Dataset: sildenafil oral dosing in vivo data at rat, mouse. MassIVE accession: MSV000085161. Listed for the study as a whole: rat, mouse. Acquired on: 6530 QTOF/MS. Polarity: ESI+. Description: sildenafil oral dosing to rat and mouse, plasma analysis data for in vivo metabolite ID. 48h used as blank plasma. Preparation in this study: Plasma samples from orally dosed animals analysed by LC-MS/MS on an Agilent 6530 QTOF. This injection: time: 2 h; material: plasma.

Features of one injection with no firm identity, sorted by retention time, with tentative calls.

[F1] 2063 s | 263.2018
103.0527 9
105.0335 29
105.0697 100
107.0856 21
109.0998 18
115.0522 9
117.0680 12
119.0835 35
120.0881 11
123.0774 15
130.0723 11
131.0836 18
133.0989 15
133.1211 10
Low-mass fragments fit 107.0856 C8H11+, 105.0697 C8H9+.

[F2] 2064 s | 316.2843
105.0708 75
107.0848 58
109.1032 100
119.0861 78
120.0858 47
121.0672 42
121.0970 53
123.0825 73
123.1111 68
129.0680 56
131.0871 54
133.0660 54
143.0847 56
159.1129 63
Not annotated.

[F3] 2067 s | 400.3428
109.1009 9 C8H13+
123.1152 3
129.0785 4
144.1012 17 C7H14NO2+
283.2626 100 C18H35O2+
284.2651 15
Ion formula probably C23H46NO4+.

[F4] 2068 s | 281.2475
105.0333 34
105.0699 100 C8H9+
107.0850 51 C8H11+
109.1015 55 C8H13+
111.0783 13
117.0688 10
119.0852 56 C9H11+
120.0876 9
121.1026 18
123.0807 17
123.1147 13
131.0827 11
133.1013 20 C10H13+
147.1151 8
C18H33O2+; most likely C18H32O2 as [M+H]+. No structure assigned.

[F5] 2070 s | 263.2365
105.0324 35
105.0699 100 C8H9+
106.0695 17
107.0855 41 C8H11+
109.0989 36
117.0683 15
119.0860 29 C9H11+
120.0868 12
121.0626 20
121.0987 32
123.0797 18
129.0676 13
133.1006 19 C10H13+
147.1163 15 C11H15+
Ion formula probably C18H31O+. This scan alone may not settle the call.

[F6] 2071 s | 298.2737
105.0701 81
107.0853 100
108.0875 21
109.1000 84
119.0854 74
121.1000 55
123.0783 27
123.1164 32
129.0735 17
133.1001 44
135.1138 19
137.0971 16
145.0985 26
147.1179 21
Ion formula probably C18H36NO2+.

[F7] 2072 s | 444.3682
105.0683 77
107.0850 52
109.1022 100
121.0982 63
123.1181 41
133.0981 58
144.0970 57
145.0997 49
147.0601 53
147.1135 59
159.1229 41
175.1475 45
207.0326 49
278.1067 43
The ion is C25H50NO5+. Another ion of the same compound would help confirm this.

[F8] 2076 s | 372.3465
101.0591 7 C5H9O2+
107.0845 7
109.1010 13 C8H13+
111.0442 14 C6H7O2+
111.0770 6
111.1131 4
121.1038 7
123.0780 4
133.0976 4
186.9693 9
268.2608 6
269.2683 9
283.2629 100 C18H35O2+ (loss of C4H11NO)
284.2638 28
Ion formula probably C22H46NO3+. This scan alone may not settle the call.
